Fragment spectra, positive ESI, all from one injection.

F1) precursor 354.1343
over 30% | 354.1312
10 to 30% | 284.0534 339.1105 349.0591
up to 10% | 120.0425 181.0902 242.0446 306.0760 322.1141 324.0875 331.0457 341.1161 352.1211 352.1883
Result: Ion formula C20H20NO5+; adduct and structure open. A better scan would help confirm this. It comes off at 410 s.

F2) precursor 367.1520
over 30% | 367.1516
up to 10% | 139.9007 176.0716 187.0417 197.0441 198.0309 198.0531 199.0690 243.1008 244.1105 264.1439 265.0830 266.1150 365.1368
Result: Ion formula C20H24NaO5+; adduct and structure open. Another ion of the same compound would help confirm this. It comes off at 432 s.

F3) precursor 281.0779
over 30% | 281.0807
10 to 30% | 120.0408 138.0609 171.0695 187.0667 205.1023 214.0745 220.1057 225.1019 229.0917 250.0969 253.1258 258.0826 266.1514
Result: No confident match or formula. It comes off at 417 s.

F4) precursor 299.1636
over 30% | 175.0380 [C10H7O3+]
10 to 30% | 147.0455 161.1319 [C12H17+] 176.0415 189.0548 [C11H9O3+] 203.0737 217.0832 243.1006 [C15H15O3+ (C4H8 lost)] 299.1627 [precursor]
up to 10% | 123.1172 [C9H15+] 201.0529 [C12H9O3+ (C7H14 lost)] 213.0522 [C13H9O3+ (C6H14 lost)] 218.0877 274.0935
Result: Ion formula C19H23O3+; adduct and structure open. A better scan would help confirm this. Confidence 0.97. It comes off at 417 s.

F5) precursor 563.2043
over 30% | 335.1258
10 to 30% | 251.0704 [C16H11O3+] 336.1285 353.1342 376.1488 455.1621
up to 10% | 239.0669 [C13H12NaO3+] 257.0815 [C15H13O4+] 269.0305 269.0772 [C14H14NaO4+] 270.0758 413.1311 455.6703 560.1938
Result: Ion C33H32NaO7+, likely [M+Na]+ of C33H32O7; structure open. Confidence 0.80. It comes off at 423 s.

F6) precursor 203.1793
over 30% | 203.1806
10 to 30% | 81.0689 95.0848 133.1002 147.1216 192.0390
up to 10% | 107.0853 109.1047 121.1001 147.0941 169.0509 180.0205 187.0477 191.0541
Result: Ion formula C15H23+; adduct and structure open. It comes off at 411 s.

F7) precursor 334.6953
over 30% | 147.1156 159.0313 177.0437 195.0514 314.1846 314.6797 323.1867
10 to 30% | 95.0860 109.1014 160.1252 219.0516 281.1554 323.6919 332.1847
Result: Fragments with one fitting formula: 109.1014 C8H13+, 95.0860 C7H11+. It comes off at 439 s.

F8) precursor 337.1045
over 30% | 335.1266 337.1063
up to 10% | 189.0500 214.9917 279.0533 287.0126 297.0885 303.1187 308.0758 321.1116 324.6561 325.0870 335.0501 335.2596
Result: Tentative composition C18H18NaO5+. Another ion of the same compound would help confirm this. Some main peaks are unassigned, so the spectrum may be mixed. It comes off at 422 s.

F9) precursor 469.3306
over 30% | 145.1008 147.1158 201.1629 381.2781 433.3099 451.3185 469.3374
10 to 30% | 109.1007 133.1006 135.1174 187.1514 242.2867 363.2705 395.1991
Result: Ranked ion formulas (unconfirmed): C22H49N2O6S+, score 0.35; C27H49O4S+, score 0.09. Neutral losses: H2O to 451.3185, 2 H2O to 433.3099. Fragments with one fitting formula: 145.1008 C11H13+, 135.1174 C10H15+, 133.1006 C10H13+, 109.1007 C8H13+. It comes off at 441 s.

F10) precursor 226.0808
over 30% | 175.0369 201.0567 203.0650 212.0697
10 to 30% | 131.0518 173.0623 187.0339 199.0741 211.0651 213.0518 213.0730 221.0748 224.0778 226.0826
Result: Unknown. It comes off at 408 s.

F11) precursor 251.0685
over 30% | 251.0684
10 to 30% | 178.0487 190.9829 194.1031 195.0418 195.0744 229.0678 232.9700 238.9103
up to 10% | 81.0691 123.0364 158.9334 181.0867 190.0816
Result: Ion formula C14H12NaO3+; adduct and structure open. Another ion of the same compound would help confirm this. It comes off at 427 s.

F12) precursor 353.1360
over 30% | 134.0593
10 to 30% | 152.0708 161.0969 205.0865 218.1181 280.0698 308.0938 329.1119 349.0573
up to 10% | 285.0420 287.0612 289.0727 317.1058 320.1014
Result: Tentative composition C21H21O5+. A better scan would help confirm this. Some main peaks are unassigned, so the spectrum may be mixed. It comes off at 425 s.

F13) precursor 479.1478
over 30% | 251.0670 [C14H12NaO3+]
10 to 30% | 200.1094 252.0725 269.0752 [C14H14NaO4+]
up to 10% | 130.0639 158.0557 184.0759 258.0758 270.0775 286.0737 292.1014 361.1483 454.0725 475.9984
Result: Ion formula C28H24NaO6+; adduct and structure open. A better scan would help confirm this. Confidence 0.97. It comes off at 420 s.

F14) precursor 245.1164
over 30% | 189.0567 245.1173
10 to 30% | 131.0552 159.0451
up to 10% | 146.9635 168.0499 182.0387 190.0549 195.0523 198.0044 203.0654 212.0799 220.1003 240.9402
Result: Tentative composition C15H17O3+. It comes off at 433 s.

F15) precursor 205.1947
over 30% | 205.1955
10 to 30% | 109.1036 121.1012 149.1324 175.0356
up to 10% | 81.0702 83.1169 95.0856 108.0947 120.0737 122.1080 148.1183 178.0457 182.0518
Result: Ion formula C15H25+; adduct and structure open. It comes off at 426 s.

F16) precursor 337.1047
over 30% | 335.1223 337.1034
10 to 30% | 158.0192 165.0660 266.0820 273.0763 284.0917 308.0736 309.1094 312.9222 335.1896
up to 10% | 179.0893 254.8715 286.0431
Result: Tentative composition C18H18NaO5+. Another ion of the same compound would help confirm this. It comes off at 428 s.

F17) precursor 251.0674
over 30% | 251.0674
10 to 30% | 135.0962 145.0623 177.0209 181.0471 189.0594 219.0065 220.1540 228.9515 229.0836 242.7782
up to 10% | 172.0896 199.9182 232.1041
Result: Tentative composition C14H12NaO3+. Another ion of the same compound would help confirm this. It comes off at 431 s.

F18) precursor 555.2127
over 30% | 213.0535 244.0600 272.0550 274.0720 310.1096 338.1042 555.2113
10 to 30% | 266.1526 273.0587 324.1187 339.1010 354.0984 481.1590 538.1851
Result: Ranked ion formulas (unconfirmed): C32H31N2O7+, score 0.34. Neutral losses: NH3 to 538.1851. It comes off at 427 s.

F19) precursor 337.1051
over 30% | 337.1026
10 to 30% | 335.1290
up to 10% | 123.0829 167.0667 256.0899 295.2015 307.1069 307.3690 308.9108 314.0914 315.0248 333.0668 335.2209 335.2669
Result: Tentative composition C18H18NaO5+. Another ion of the same compound would help confirm this. It comes off at 421 s.

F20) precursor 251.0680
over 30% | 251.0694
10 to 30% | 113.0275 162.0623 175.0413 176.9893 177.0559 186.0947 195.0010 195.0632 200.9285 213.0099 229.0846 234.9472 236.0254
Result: Ion formula C14H12NaO3+; adduct and structure open. Another ion of the same compound would help confirm this. Some main peaks are unassigned, so the spectrum may be mixed. It comes off at 428 s.

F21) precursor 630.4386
over 30% | 630.4364 [precursor]
10 to 30% | 612.4255 [C37H58NO6+ (H2O lost)]
up to 10% | 116.0692 [C5H10NO2+] 133.1007 [C10H13+] 135.1150 [C10H15+] 173.1338 187.1461 [C14H19+] 201.1640 [C15H21+] 295.2405 [C22H31+] 492.3451 506.3094 [C28H44NO7+] 510.3534 557.3417 [C33H49O7+ (C4H11N lost)] 613.4287
Result: Tentative composition C37H60NO7+. Confidence 0.57. It comes off at 441 s.
Possible structures for C37H59NO7 [M+H]+ (probability): CC(=O)OCC1(C)C(OC(C)=O)CCC2(C)C1CCC1(C)C2CC=C2C3C(C(=O)NC(C)CO)(CCC(C)C3(C)O)CCC21C (0.38); CC(=O)OCC1(C)C(OC(C)=O)CCC2(C)C1CCC1(C)C2CC=C2C3C(C(=O)NCCCO)(CCC(C)C3(C)O)CCC21C (0.05); other (0.57)

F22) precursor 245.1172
over 30% | 245.1167 [precursor]
10 to 30% | 189.0547 [C11H9O3+ (C4H8 lost)]
up to 10% | 131.0501 159.0475 177.0549 [C10H9O3+ (C5H8 lost)] 178.0546 187.0378 [C11H7O3+ (C4H10 lost)] 190.0641 203.0623 214.0607 233.0809 234.9548 243.0809 243.0996
Result: Ion C15H17O3+, likely [M+H]+ of C15H16O3; structure open. Confidence 0.90. It comes off at 409 s.
Possible structures for C15H16O3 [M+H]+ (probability): Osthole, COc1ccc2ccc(=O)oc2c1CC=C(C)C (0.24); 7-methoxy-8-pent-2-enylchromen-2-one, CCC=CCc1c(OC)ccc2ccc(=O)oc12 (0.03); other (0.73)

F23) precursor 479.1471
over 30% | 200.1076 251.0671
10 to 30% | 252.0674 269.0762 [C14H14NaO4+] 479.1447 [precursor]
up to 10% | 134.1107 158.0585 159.0431 [C10H7O2+] 231.1049 255.1258 269.0428 405.1590 454.2386 457.6939
Result: Ion formula C28H24NaO6+; adduct and structure open. A better scan would help confirm this. Confidence 0.97. It comes off at 419 s.

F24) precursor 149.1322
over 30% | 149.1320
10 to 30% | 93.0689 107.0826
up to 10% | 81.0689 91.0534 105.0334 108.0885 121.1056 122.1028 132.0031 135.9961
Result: Ion formula C11H17+; adduct and structure open. A better scan would help confirm this. It comes off at 419 s.

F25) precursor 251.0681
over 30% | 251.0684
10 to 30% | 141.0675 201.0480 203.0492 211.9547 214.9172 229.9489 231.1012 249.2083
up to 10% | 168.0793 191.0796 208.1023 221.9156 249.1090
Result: Ion formula C14H12NaO3+; adduct and structure open. Another ion of the same compound would help confirm this. It comes off at 429 s.

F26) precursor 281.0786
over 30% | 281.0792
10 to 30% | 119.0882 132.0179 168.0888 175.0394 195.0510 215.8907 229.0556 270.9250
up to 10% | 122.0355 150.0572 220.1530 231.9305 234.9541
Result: Ion formula C15H14NaO4+; adduct and structure open. Another ion of the same compound would help confirm this. It comes off at 429 s.

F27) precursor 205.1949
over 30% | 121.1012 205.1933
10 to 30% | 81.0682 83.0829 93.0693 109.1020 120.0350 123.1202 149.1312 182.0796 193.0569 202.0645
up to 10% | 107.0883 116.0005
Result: Ion formula C15H25+; adduct and structure open. It comes off at 441 s.

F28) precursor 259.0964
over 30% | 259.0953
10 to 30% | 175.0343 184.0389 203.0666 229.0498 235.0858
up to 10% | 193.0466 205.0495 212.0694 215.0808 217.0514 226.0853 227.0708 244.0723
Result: Ion C15H15O4+, likely [M+H]+ of C15H14O4; structure open. It comes off at 425 s.

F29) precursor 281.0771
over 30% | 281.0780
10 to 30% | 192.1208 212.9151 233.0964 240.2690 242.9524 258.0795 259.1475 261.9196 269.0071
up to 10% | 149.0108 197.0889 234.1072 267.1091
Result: Ion formula C15H14NaO4+; adduct and structure open. Another ion of the same compound would help confirm this. It comes off at 421 s.

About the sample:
Species: Citrus sinensis
Instrument: maXis 4G
Preparation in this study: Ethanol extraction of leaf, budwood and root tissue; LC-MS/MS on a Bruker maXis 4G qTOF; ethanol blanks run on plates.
Disease rating: 3
Health: Sick
Genotype: rootstock Swingle
Strain: Hamlin scion
Setting: orchard grove
Material: Roots
Extract: ethanol
Title: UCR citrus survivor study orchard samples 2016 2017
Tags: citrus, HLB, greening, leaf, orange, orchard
